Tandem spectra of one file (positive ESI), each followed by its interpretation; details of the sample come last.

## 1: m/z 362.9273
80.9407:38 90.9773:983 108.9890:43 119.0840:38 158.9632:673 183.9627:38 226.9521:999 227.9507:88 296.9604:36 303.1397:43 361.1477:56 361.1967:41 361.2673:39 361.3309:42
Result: Reads as inorganic or metal-containing ion. Estimated probability 0.80. Retention 612 s.

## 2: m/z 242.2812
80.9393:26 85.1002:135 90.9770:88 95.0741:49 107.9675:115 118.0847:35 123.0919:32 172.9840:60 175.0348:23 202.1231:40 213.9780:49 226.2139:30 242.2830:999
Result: No annotation. Retention 601 s.

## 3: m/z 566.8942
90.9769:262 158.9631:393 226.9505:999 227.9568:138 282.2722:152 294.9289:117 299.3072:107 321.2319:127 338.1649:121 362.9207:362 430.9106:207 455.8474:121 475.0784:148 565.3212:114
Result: Reads as inorganic or metal-containing ion. This scan alone may not settle the call. Estimated probability 0.63. Retention 615 s.

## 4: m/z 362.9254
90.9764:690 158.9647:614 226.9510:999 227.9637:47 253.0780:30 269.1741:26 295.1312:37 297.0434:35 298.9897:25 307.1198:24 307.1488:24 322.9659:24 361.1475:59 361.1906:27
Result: Reads as inorganic or metal-containing ion. Estimated probability 0.80. Retention 609 s.

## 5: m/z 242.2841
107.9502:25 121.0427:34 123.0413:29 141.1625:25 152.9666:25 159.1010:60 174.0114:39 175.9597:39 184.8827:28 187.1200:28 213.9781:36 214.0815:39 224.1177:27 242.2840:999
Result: Tentative composition C16H36N+. Retention 592 s.

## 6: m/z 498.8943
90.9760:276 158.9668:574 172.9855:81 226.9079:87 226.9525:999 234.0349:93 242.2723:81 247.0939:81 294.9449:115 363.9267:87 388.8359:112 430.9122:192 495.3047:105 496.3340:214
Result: Reads as inorganic or metal-containing ion. This scan alone may not settle the call. Estimated probability 0.50. Retention 596 s.

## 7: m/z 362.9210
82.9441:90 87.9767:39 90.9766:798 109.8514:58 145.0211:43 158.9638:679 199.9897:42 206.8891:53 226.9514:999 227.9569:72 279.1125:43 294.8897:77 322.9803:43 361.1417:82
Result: Reads as inorganic or metal-containing ion. Estimated probability 0.80. Retention 602 s.

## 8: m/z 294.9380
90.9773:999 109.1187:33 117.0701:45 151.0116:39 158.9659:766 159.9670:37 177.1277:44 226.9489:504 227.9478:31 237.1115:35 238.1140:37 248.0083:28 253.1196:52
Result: Reads as inorganic or metal-containing ion. Estimated probability 0.80. Retention 596 s.

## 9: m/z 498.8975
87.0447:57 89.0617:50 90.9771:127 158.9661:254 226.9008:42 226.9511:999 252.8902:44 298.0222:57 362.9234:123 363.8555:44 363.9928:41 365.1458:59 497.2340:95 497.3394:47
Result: Reads as inorganic or metal-containing ion. Estimated probability 0.80. Retention 614 s.

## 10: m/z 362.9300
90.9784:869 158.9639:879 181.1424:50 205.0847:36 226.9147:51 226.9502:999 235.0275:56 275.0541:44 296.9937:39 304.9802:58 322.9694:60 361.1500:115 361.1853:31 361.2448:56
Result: Reads as inorganic or metal-containing ion. Estimated probability 0.80. Retention 611 s.

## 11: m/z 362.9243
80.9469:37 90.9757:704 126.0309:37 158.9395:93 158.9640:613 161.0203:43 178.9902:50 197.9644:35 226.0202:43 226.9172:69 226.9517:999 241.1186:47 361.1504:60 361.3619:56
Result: Reads as inorganic or metal-containing ion. Estimated probability 0.80. Retention 596 s.

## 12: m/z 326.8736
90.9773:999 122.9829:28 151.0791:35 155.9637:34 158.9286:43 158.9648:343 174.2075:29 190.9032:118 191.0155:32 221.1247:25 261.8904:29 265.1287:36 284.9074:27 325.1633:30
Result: Likely salt cluster ion: C2H6O6Cl2Na4K+. Estimated probability 0.97. Retention 599 s.

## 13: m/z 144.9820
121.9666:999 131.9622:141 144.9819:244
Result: Reads as inorganic or metal-containing ion. Estimated probability 0.80. Retention 604 s.

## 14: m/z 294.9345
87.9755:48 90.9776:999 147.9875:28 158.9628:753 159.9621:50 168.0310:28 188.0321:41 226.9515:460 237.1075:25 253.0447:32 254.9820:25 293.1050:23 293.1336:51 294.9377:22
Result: Reads as inorganic or metal-containing ion. Estimated probability 0.80. Retention 609 s.

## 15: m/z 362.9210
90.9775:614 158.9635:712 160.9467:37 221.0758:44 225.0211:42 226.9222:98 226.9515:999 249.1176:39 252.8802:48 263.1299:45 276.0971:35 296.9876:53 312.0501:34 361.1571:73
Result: Reads as inorganic or metal-containing ion. Estimated probability 0.80. Retention 613 s.

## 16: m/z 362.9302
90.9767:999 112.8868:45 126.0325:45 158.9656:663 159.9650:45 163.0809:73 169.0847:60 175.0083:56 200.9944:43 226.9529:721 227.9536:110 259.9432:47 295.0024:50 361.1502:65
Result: Reads as inorganic or metal-containing ion. Estimated probability 0.80. Retention 598 s.

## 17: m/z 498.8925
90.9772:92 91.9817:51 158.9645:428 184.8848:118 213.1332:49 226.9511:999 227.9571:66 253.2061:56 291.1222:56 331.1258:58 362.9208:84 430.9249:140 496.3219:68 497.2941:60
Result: Reads as inorganic or metal-containing ion. This scan alone may not settle the call. Estimated probability 0.65. Retention 616 s.

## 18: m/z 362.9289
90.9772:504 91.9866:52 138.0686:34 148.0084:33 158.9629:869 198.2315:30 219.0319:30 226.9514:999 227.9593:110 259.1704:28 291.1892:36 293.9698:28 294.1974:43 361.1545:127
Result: Reads as inorganic or metal-containing ion. Estimated probability 0.80. Retention 608 s.

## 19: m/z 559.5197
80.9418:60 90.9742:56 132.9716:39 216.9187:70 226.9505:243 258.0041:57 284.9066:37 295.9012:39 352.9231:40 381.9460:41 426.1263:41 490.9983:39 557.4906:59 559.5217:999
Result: Tentative composition C34H68N2NaO2+. This ion alone may not settle the call. Retention 618 s.

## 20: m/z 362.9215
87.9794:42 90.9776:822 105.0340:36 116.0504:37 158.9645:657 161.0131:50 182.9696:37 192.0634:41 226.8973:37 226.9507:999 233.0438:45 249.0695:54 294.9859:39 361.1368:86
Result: Reads as inorganic or metal-containing ion. Estimated probability 0.80. Retention 603 s.

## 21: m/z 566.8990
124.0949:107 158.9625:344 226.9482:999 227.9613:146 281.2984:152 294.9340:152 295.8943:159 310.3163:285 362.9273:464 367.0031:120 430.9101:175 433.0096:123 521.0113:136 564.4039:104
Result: Reads as inorganic or metal-containing ion. This scan alone may not settle the call. Estimated probability 0.71. Retention 603 s.

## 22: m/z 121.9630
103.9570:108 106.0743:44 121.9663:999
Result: Reads as inorganic or metal-containing ion. This scan alone may not settle the call. Estimated probability 0.56. Retention 612 s.

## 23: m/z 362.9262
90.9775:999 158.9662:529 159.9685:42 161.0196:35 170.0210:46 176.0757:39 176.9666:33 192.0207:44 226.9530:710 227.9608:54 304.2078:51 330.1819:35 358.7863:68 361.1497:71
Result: Reads as inorganic or metal-containing ion. Estimated probability 0.80. Retention 609 s.

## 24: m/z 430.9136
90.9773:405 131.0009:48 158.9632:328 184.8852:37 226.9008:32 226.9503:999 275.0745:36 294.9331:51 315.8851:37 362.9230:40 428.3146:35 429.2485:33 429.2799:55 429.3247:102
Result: Reads as inorganic or metal-containing ion. Estimated probability 0.80. Retention 615 s.

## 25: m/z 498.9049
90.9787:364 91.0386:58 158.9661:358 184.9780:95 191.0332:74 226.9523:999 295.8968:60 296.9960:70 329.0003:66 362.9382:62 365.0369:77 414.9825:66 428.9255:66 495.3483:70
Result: Reads as inorganic or metal-containing ion. This scan alone may not settle the call. Estimated probability 0.69. Retention 595 s.

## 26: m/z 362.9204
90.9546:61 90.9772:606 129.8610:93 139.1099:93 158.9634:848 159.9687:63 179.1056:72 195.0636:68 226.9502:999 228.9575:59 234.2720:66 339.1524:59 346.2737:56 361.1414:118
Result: Reads as inorganic or metal-containing ion. Estimated probability 0.80. Retention 592 s.

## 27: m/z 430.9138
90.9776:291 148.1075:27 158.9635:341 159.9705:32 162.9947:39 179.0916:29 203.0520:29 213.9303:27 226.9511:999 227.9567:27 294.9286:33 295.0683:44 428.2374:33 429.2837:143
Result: Reads as inorganic or metal-containing ion. Estimated probability 0.80. Retention 616 s.

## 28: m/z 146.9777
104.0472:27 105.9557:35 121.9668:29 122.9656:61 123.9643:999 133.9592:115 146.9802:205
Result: Reads as inorganic or metal-containing ion. Estimated probability 0.80. Retention 603 s.

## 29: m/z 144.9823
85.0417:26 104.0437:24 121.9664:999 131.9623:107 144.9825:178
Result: Reads as inorganic or metal-containing ion. Estimated probability 0.80. Retention 595 s.

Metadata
Acquired on: impact
Run type: blank
Method: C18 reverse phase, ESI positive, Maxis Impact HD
Title: Malawi Legume Study
